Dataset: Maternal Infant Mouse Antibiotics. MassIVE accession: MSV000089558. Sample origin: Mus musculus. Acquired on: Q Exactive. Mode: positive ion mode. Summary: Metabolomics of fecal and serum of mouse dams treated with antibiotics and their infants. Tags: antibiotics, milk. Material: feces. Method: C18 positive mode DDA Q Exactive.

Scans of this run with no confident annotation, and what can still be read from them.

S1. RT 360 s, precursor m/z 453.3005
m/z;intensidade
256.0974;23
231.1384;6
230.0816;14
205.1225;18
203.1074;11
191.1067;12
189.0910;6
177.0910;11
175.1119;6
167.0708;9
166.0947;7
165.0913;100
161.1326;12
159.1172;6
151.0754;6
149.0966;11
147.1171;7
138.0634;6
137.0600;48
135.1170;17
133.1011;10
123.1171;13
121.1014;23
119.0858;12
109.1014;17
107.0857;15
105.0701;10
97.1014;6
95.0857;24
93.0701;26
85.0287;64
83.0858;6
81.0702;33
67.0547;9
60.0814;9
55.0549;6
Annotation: Ion formula probably C29H41O4+. Estimated probability 0.52.
Ranked candidates for C29H40O4 [M+H]+: dihydrocelastrol, Cc1c(O)c(O)cc2c1CC=C1C2(C)CCC2(C)C3CC(C)(C(=O)O)CCC3(C)CCC12C: 48%; something else: 52%
Assigned peaks: m/z 231.1384 C15H19O2+; m/z 205.1225 C13H17O2+; m/z 203.1074 C13H15O2+; m/z 191.1067 C12H15O2+; m/z 189.0910 C12H13O2+; m/z 177.0910 C11H13O2+; m/z 175.1119 C12H15O+; m/z 167.0708 C9H11O3+; m/z 165.0913 C10H13O2+; m/z 161.1326 C12H17+; m/z 159.1172 C12H15+; m/z 151.0754 C9H11O2+; m/z 149.0966 C10H13O+; m/z 147.1171 C11H15+; m/z 137.0600 C8H9O2+; m/z 135.1170 C10H15+; m/z 133.1011 C10H13+; m/z 123.1171 C9H15+; m/z 119.0858 C9H11+; m/z 109.1014 C8H13+; m/z 107.0857 C8H11+; m/z 105.0701 C8H9+; m/z 97.1014 C7H13+; m/z 95.0857 C7H11+; m/z 93.0701 C7H9+; m/z 85.0287 C4H5O2+; m/z 83.0858 C6H11+; m/z 81.0702 C6H9+; m/z 67.0547 C5H7+; m/z 55.0549 C4H7+

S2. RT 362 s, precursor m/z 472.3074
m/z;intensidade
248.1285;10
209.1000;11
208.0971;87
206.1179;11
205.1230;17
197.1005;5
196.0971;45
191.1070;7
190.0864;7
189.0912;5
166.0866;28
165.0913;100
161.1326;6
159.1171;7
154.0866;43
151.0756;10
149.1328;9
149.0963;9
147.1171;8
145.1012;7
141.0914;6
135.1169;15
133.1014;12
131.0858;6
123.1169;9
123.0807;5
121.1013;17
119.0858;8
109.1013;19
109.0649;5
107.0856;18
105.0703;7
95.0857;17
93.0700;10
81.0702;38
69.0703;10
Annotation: C28H42NO5+; most likely C28H41NO5 as [M+H]+. No structure assigned. A better scan would help confirm this. Estimated probability 0.70.
Assigned peaks: m/z 248.1285 C14H18NO3+; m/z 208.0971 C11H14NO3+; m/z 206.1179 C12H16NO2+; m/z 205.1230 C13H17O2+; m/z 196.0971 C10H14NO3+; m/z 191.1070 C12H15O2+; m/z 190.0864 C11H12NO2+; m/z 189.0912 C12H13O2+; m/z 166.0866 C9H12NO2+; m/z 165.0913 C10H13O2+; m/z 161.1326 C12H17+; m/z 159.1171 C12H15+; m/z 154.0866 C8H12NO2+; m/z 151.0756 C9H11O2+; m/z 149.1328 C11H17+; m/z 149.0963 C10H13O+; m/z 147.1171 C11H15+; m/z 145.1012 C11H13+; m/z 141.0914 C8H13O2+; m/z 135.1169 C10H15+; m/z 133.1014 C10H13+; m/z 131.0858 C10H11+; m/z 123.1169 C9H15+; m/z 123.0807 C8H11O+; m/z 119.0858 C9H11+; m/z 109.1013 C8H13+; m/z 109.0649 C7H9O+; m/z 107.0856 C8H11+; m/z 105.0703 C8H9+; m/z 95.0857 C7H11+; m/z 93.0700 C7H9+; m/z 81.0702 C6H9+; m/z 69.0703 C5H9+

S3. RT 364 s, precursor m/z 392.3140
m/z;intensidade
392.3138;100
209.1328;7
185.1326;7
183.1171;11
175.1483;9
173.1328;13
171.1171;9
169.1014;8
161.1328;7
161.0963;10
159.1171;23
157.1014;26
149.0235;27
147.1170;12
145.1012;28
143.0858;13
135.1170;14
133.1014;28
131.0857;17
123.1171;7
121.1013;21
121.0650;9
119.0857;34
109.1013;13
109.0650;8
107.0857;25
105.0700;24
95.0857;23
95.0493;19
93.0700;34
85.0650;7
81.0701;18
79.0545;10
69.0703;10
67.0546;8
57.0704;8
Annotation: Tentatively the lipid Cer 22:1;O2 (C22H43NO3, [M+Na]+). This ion alone may not settle the call. Estimated probability 0.60.
Assigned peaks: m/z 392.3138 precursor; m/z 185.1326 C14H17+; m/z 175.1483 C13H19+; m/z 173.1328 C13H17+; m/z 171.1171 C13H15+; m/z 161.1328 C12H17+; m/z 161.0963 C11H13O+; m/z 159.1171 C12H15+; m/z 157.1014 C12H13+; m/z 147.1170 C11H15+; m/z 145.1012 C11H13+; m/z 143.0858 C11H11+; m/z 135.1170 C10H15+; m/z 133.1014 C10H13+; m/z 131.0857 C10H11+; m/z 123.1171 C9H15+; m/z 121.0650 C8H9O+; m/z 119.0857 C9H11+; m/z 109.1013 C8H13+; m/z 109.0650 C7H9O+; m/z 107.0857 C8H11+; m/z 105.0700 C8H9+; m/z 95.0857 C7H11+; m/z 95.0493 C6H7O+; m/z 93.0700 C7H9+; m/z 85.0650 C5H9O+; m/z 81.0701 C6H9+; m/z 79.0545 C6H7+; m/z 69.0703 C5H9+; m/z 67.0546 C5H7+; m/z 57.0704 C4H9+

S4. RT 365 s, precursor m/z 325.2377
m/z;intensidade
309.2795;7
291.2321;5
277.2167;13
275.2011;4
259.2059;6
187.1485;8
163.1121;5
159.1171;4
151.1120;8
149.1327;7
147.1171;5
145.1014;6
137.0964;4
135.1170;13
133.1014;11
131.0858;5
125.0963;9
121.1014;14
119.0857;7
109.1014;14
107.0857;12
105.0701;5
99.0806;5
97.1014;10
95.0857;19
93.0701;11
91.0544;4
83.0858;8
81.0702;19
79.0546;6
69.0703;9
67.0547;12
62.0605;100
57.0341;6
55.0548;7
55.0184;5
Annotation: The ion is C19H33O4+. Estimated probability 1.00.
Assigned peaks: m/z 277.2167 C18H29O2+ loss of CH4O2; m/z 275.2011 C18H27O2+ loss of CH6O2; m/z 259.2059 C18H27O+ loss of CH6O3; m/z 163.1121 C11H15O+; m/z 159.1171 C12H15+; m/z 151.1120 C10H15O+; m/z 149.1327 C11H17+; m/z 147.1171 C11H15+; m/z 145.1014 C11H13+; m/z 137.0964 C9H13O+; m/z 135.1170 C10H15+; m/z 133.1014 C10H13+; m/z 131.0858 C10H11+; m/z 125.0963 C8H13O+; m/z 119.0857 C9H11+; m/z 109.1014 C8H13+; m/z 107.0857 C8H11+; m/z 105.0701 C8H9+; m/z 99.0806 C6H11O+; m/z 97.1014 C7H13+; m/z 95.0857 C7H11+; m/z 93.0701 C7H9+; m/z 91.0544 C7H7+; m/z 83.0858 C6H11+; m/z 81.0702 C6H9+; m/z 79.0546 C6H7+; m/z 69.0703 C5H9+; m/z 67.0547 C5H7+; m/z 57.0341 C3H5O+; m/z 55.0548 C4H7+; m/z 55.0184 C3H3O+

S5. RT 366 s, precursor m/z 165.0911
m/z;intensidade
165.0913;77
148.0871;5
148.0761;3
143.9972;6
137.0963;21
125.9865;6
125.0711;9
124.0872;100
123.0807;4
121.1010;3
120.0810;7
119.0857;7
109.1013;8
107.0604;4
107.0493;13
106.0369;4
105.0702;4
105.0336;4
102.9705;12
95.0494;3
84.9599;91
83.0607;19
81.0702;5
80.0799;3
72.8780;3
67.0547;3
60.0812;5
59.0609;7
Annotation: C10H13O2+; most likely C10H12O2 as [M+H]+. No structure assigned.

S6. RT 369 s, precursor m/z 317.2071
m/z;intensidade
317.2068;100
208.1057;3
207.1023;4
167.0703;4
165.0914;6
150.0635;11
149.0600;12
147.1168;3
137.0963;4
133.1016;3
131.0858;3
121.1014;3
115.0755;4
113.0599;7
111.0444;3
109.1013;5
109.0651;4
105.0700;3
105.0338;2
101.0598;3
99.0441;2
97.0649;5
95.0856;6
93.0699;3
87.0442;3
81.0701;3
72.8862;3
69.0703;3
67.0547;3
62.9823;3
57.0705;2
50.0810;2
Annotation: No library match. Tentative formulas, best first: C15H29N2O5+ (100% of fragment height). If right, neutral C15H28N2O5, [M+H]+. Assuming C15H29N2O5+: main product ions: 207.1023 C12H15O3+, 167.0703 C9H11O3+, 165.0914 C10H13O2+, 149.0600 C9H9O2+, 147.1168 C11H15+, 137.0963 C9H13O+, 133.1016 C10H13+, 131.0858 C10H11+, 115.0755 C6H11O2+, 113.0599 C6H9O2+, 111.0444 C6H7O2+, 109.1013 C8H13+, 109.0651 C7H9O+, 105.0700 C8H9+, 105.0338 C7H5O+, 101.0598 C5H9O2+, 99.0441 C5H7O2+, 97.0649 C6H9O+, 95.0856 C7H11+, 93.0699 C7H9+, 87.0442 C4H7O2+, 81.0701 C6H9+, 69.0703 C5H9+, 67.0547 C5H7+, 57.0705 C4H9+.

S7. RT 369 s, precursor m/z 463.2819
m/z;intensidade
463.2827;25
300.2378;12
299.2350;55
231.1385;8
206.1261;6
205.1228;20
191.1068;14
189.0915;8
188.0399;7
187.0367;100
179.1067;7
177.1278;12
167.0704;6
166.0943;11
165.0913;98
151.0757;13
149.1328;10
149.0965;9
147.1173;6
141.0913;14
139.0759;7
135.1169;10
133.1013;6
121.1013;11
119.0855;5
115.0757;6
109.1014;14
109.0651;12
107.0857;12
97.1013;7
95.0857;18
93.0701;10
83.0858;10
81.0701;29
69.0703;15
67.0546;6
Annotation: Ion formula probably C28H40NaO4+. Estimated probability 0.59.
Assigned peaks: m/z 463.2827 precursor; m/z 299.2350 C19H32NaO+; m/z 231.1385 C15H19O2+; m/z 205.1228 C13H17O2+; m/z 191.1068 C12H15O2+; m/z 189.0915 C12H13O2+; m/z 187.0367 C9H8NaO3+; m/z 179.1067 C11H15O2+; m/z 177.1278 C12H17O+; m/z 167.0704 C9H11O3+; m/z 165.0913 C10H13O2+; m/z 151.0757 C9H11O2+; m/z 149.1328 C11H17+; m/z 149.0965 C10H13O+; m/z 147.1173 C11H15+; m/z 141.0913 C8H13O2+; m/z 139.0759 C8H11O2+; m/z 135.1169 C10H15+; m/z 133.1013 C10H13+; m/z 119.0855 C9H11+; m/z 115.0757 C6H11O2+; m/z 109.1014 C8H13+; m/z 109.0651 C7H9O+; m/z 107.0857 C8H11+; m/z 97.1013 C7H13+; m/z 95.0857 C7H11+; m/z 93.0701 C7H9+; m/z 83.0858 C6H11+; m/z 81.0701 C6H9+; m/z 69.0703 C5H9+; m/z 67.0546 C5H7+

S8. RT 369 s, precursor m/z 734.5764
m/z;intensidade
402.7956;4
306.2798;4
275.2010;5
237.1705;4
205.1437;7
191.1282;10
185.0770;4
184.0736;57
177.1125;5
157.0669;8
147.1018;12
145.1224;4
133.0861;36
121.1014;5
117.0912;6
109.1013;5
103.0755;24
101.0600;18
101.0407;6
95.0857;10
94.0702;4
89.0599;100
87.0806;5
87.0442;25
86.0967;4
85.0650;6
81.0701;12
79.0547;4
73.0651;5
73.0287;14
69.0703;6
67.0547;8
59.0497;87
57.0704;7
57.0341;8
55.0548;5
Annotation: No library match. No formula scored well. Low-mass fragments fit 147.1018 C7H15O3+, 133.0861 C6H13O3+, 117.0912 C6H13O2+, 103.0755 C5H11O2+, 101.0600 C5H9O2+, 95.0857 C7H11+, 89.0599 C4H9O2+, 87.0442 C4H7O2+, 85.0650 C5H9O+, 81.0701 C6H9+, 73.0651 C4H9O+, 73.0287 C3H5O2+, 69.0703 C5H9+, 67.0547 C5H7+, 59.0497 C3H7O+, 57.0704 C4H9+, 57.0341 C3H5O+.

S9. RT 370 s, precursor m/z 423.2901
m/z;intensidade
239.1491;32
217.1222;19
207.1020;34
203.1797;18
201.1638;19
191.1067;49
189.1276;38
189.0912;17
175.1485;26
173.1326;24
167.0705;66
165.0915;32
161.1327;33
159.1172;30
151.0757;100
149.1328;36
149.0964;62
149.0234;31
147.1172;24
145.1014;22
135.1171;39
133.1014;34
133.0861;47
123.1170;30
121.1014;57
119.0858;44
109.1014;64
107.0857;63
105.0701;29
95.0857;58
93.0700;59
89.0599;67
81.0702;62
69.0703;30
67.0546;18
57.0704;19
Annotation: Ion formula probably C28H39O3+. Estimated probability 0.59.
Assigned peaks: m/z 217.1222 C14H17O2+; m/z 207.1020 C12H15O3+; m/z 203.1797 C15H23+; m/z 201.1638 C15H21+; m/z 191.1067 C12H15O2+; m/z 189.1276 C13H17O+; m/z 189.0912 C12H13O2+; m/z 175.1485 C13H19+; m/z 173.1326 C13H17+; m/z 167.0705 C9H11O3+; m/z 165.0915 C10H13O2+; m/z 161.1327 C12H17+; m/z 159.1172 C12H15+; m/z 151.0757 C9H11O2+; m/z 149.1328 C11H17+; m/z 149.0964 C10H13O+; m/z 149.0234 C8H5O3+; m/z 147.1172 C11H15+; m/z 145.1014 C11H13+; m/z 135.1171 C10H15+; m/z 133.1014 C10H13+; m/z 123.1170 C9H15+; m/z 119.0858 C9H11+; m/z 109.1014 C8H13+; m/z 107.0857 C8H11+; m/z 105.0701 C8H9+; m/z 95.0857 C7H11+; m/z 93.0700 C7H9+; m/z 81.0702 C6H9+; m/z 69.0703 C5H9+; m/z 67.0546 C5H7+; m/z 57.0704 C4H9+

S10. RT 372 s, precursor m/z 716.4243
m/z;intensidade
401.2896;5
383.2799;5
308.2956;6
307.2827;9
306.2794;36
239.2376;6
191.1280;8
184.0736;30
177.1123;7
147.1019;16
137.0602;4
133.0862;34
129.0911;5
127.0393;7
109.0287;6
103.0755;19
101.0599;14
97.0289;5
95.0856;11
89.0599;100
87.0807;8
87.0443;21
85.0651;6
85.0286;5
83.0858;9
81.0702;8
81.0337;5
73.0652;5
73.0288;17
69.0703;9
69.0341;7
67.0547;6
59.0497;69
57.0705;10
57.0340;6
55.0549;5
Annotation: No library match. Tentative formulas, best first: C36H62NO13+ (96% of fragment height). Low-mass fragments fit 147.1019 C7H15O3+, 133.0862 C6H13O3+, 127.0393 C6H7O3+, 109.0287 C6H5O2+, 103.0755 C5H11O2+, 101.0599 C5H9O2+, 97.0289 C5H5O2+, 95.0856 C7H11+, 89.0599 C4H9O2+, 87.0807 C5H11O+, 87.0443 C4H7O2+, 85.0651 C5H9O+, 83.0858 C6H11+, 81.0702 C6H9+, 73.0652 C4H9O+, 73.0288 C3H5O2+, 69.0703 C5H9+, 69.0341 C4H5O+, 67.0547 C5H7+, 59.0497 C3H7O+, 57.0705 C4H9+, 57.0340 C3H5O+, 55.0549 C4H7+.

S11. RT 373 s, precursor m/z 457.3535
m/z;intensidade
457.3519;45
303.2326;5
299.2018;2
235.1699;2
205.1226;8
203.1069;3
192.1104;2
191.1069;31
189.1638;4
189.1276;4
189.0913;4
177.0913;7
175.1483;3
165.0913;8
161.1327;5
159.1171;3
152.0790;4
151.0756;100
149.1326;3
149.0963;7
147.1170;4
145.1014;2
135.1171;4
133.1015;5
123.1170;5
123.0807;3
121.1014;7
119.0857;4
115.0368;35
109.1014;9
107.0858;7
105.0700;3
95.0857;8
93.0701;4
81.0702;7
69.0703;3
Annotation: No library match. No formula scored well. Low-mass fragments fit 151.0756 C9H11O2+, 149.0963 C10H13O+, 123.1170 C9H15+, 109.1014 C8H13+, 107.0858 C8H11+, 95.0857 C7H11+, 81.0702 C6H9+.

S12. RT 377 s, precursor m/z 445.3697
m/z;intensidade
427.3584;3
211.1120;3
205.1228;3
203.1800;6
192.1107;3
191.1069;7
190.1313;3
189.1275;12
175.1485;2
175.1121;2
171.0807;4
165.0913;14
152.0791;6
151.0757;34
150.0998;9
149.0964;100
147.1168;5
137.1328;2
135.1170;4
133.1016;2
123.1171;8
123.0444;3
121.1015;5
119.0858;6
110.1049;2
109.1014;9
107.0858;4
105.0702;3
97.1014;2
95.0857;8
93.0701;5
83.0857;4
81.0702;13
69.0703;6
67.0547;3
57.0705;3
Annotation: Ion formula probably C29H49O3+. Estimated probability 0.67.
Assigned peaks: m/z 203.1800 C15H23+; m/z 191.1069 C12H15O2+; m/z 189.1275 C13H17O+; m/z 165.0913 C10H13O2+; m/z 151.0757 C9H11O2+; m/z 149.0964 C10H13O+; m/z 147.1168 C11H15+; m/z 123.1171 C9H15+; m/z 119.0858 C9H11+; m/z 109.1014 C8H13+; m/z 107.0858 C8H11+; m/z 95.0857 C7H11+; m/z 93.0701 C7H9+; m/z 83.0857 C6H11+; m/z 81.0702 C6H9+; m/z 69.0703 C5H9+

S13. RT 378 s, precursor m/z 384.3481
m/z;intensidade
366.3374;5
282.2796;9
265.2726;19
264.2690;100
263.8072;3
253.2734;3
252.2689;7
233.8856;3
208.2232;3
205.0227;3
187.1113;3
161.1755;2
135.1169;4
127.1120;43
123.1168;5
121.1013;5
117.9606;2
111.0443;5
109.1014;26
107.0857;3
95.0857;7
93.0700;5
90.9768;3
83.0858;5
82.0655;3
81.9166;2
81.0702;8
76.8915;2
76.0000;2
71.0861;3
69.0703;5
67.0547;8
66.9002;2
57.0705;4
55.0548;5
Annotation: Tentatively the lipid Cer 23:1;O2 (C23H45NO3, [M+H]+). Estimated probability 0.64.
Assigned peaks: m/z 366.3374 C23H44NO2+ loss of H2O; m/z 282.2796 C18H36NO+; m/z 264.2690 C18H34N+; m/z 252.2689 C17H34N+; m/z 127.1120 C8H15O+; m/z 123.1168 C9H15+; m/z 111.0443 C6H7O2+; m/z 109.1014 C8H13+; m/z 95.0857 C7H11+; m/z 93.0700 C7H9+; m/z 83.0858 C6H11+; m/z 81.0702 C6H9+; m/z 69.0703 C5H9+; m/z 67.0547 C5H7+; m/z 57.0705 C4H9+; m/z 55.0548 C4H7+

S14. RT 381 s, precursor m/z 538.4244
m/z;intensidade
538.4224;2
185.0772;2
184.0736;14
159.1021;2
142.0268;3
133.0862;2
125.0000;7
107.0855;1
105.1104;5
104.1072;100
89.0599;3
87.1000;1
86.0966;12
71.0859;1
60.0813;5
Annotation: C28H61NO6P+; most likely C28H60NO6P as [M+H]+. No structure assigned. Estimated probability 0.87.
Assigned peaks: m/z 538.4224 precursor; m/z 184.0736 C5H15NO4P+; m/z 125.0000 C2H6O4P+; m/z 104.1072 C5H14NO+; m/z 86.0966 C5H12N+; m/z 60.0813 C3H10N+

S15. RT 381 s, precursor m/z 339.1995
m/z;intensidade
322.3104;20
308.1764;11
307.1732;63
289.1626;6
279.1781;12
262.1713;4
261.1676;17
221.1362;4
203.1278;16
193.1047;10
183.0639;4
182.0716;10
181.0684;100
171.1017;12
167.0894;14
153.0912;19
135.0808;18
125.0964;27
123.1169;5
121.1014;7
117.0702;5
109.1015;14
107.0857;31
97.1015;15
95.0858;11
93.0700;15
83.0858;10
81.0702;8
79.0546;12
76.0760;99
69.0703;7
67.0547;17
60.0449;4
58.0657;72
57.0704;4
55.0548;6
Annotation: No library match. No formula scored well. Losses from the precursor: CH4O to 307.1732, C2H4O2 to 279.1781. Low-mass fragments fit 171.1017 C9H15O3+, 135.0808 C9H11O+, 125.0964 C8H13O+, 123.1169 C9H15+, 109.1015 C8H13+, 107.0857 C8H11+, 97.1015 C7H13+, 95.0858 C7H11+, 93.0700 C7H9+, 83.0858 C6H11+, 81.0702 C6H9+, 79.0546 C6H7+, 76.0760 C3H10NO+, 69.0703 C5H9+, 67.0547 C5H7+, 58.0657 C3H8N+, 55.0548 C4H7+.

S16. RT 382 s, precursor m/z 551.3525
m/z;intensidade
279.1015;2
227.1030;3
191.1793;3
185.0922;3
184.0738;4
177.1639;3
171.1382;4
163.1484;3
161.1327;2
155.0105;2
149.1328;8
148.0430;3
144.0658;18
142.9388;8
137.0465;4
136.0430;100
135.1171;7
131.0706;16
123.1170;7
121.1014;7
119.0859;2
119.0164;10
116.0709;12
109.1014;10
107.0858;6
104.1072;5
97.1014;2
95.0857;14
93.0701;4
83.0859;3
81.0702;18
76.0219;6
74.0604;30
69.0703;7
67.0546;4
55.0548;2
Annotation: Ion formula probably C30H51N2O5S+. Estimated probability 0.66.
Assigned peaks: m/z 149.1328 C11H17+; m/z 144.0658 C6H10NO3+; m/z 136.0430 C4H10NO2S+; m/z 135.1171 C10H15+; m/z 131.0706 C6H11O3+; m/z 123.1170 C9H15+; m/z 119.0164 C4H7O2S+; m/z 116.0709 C5H10NO2+; m/z 109.1014 C8H13+; m/z 107.0858 C8H11+; m/z 104.1072 C5H14NO+; m/z 95.0857 C7H11+; m/z 93.0701 C7H9+; m/z 81.0702 C6H9+; m/z 76.0219 C2H6NS+; m/z 74.0604 C3H8NO+; m/z 69.0703 C5H9+
